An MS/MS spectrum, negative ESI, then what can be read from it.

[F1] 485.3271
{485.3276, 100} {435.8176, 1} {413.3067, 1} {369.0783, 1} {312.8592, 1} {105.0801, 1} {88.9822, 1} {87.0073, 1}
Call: Best ion formula, uncertain: C30H45O5-. CE 27.5.

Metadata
Organism listed for the study: Carya illinoinensis
Acquired on: Q Exactive
Study: Reference metabolome of Carya illinoinensis, several tissues, redundant spectra removed
